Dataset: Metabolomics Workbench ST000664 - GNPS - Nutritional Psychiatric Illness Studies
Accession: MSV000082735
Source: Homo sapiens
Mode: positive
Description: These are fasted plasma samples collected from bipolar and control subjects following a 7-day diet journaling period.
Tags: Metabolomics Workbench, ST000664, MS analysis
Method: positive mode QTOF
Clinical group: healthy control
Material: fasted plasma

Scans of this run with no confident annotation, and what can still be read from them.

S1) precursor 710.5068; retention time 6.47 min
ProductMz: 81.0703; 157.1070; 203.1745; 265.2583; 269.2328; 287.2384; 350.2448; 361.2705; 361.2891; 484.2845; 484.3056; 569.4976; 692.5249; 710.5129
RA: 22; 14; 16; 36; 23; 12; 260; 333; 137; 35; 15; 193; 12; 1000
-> The ion is C40H73NO7P+. Estimated probability 0.99.
Fragment ions: 710.5129 C40H73NO7P+ (precursor) | 569.4976 C38H65O3+ | 484.2845 C25H43NO6P+ | 350.2448 C17H37NO4P+ | 81.0703 C6H9+

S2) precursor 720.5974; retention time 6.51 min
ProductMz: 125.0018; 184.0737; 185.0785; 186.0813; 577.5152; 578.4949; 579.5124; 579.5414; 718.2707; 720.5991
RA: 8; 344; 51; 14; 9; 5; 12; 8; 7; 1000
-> Candidate ion formulas, none certain: C39H83N3O6P+ (94% of fragment height). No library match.

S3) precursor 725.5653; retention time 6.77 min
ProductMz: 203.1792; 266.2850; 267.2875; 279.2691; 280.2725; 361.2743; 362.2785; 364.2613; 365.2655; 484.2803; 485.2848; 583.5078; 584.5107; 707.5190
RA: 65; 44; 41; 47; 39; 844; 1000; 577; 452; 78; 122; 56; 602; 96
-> Candidate ion formulas, none certain: C41H77N2O8+ (88% of fragment height). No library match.

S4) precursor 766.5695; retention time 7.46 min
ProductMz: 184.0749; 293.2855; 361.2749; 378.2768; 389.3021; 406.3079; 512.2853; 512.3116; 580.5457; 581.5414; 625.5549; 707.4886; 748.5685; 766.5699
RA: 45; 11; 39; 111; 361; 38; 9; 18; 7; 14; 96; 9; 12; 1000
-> The ion is C44H81NO7P+.

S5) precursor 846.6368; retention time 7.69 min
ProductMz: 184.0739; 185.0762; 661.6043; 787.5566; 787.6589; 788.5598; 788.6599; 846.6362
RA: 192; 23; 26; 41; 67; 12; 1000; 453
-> Ion formula probably C48H90NNaO7P+. This ion alone may not settle the call. Some main peaks are unassigned, so the spectrum may be mixed.

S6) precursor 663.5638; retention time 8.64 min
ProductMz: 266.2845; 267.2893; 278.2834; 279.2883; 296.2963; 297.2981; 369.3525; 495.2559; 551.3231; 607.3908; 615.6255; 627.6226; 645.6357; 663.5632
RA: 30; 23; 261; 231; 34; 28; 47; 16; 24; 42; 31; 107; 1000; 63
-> Ion formula probably C45H75O3+. A better scan would help confirm this. Some main peaks are unassigned, so the spectrum may be mixed.

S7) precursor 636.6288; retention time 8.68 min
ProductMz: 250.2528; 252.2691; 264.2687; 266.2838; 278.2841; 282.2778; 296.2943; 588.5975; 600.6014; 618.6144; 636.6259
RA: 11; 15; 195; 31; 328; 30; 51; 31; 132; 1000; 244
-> The ion is C41H82NO3+.

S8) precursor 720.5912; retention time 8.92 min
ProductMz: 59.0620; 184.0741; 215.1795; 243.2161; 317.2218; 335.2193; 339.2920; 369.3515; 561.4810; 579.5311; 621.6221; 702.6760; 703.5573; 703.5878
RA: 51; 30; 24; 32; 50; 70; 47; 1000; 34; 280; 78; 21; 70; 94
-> Ion formula probably C47H78NO4+. This ion alone may not settle the call. Estimated probability 0.62.
Fragment ions: 369.3515 C27H45+ | 339.2920 C21H39O3+

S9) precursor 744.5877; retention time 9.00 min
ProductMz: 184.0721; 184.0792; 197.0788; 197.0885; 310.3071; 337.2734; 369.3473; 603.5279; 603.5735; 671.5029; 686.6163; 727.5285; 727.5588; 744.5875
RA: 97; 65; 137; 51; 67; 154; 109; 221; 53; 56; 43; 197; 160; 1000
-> Ion formula probably C42H83NO7P+.

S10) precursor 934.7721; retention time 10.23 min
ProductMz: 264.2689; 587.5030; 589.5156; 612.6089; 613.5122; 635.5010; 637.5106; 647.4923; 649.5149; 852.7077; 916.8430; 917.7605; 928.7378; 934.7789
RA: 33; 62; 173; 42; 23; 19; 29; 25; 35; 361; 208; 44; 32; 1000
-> Ion formula probably C60H102NO6+. The selected precursor is its M+2 isotope peak. Estimated probability 0.67.

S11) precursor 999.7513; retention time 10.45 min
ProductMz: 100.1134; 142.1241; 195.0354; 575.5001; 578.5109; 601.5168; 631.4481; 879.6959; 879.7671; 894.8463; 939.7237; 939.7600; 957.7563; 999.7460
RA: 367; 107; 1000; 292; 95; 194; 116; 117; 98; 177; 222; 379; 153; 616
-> Fragments with one fitting formula: 142.1241 C8H16NO+, 100.1134 C6H14N+. Formula: undetermined. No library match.

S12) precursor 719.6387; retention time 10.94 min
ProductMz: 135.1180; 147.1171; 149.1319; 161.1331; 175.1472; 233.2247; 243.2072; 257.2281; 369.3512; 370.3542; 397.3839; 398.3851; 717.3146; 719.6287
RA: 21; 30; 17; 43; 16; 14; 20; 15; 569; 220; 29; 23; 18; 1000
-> Fragments with one fitting formula: 161.1331 C12H17+, 147.1171 C11H15+. Formula: undetermined. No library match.

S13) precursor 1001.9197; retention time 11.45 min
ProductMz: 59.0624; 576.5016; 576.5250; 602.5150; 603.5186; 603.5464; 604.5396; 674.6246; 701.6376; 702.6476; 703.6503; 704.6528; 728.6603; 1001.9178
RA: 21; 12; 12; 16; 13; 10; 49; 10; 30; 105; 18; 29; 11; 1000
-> Ion formula probably C63H121N2O6+. This ion alone may not settle the call. Estimated probability 0.87.
Fragment ions: 1001.9178 C63H121N2O6+ (precursor) | 728.6603 C47H86NO4+ | 701.6376 C41H85N2O6+ | 603.5464 C38H71N2O3+ | 602.5150 C38H68NO4+ | 576.5016 C36H66NO4+

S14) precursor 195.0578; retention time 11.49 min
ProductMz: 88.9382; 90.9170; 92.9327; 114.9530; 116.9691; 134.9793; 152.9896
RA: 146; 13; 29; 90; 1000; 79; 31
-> Reads as inorganic or metal-containing ion. Estimated probability 0.80.

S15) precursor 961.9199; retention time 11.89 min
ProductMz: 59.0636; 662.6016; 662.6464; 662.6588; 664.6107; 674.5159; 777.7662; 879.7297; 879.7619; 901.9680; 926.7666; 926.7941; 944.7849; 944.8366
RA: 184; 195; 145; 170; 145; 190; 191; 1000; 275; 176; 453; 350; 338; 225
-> Ion formula probably C61H121N2O5+. This ion alone may not settle the call.
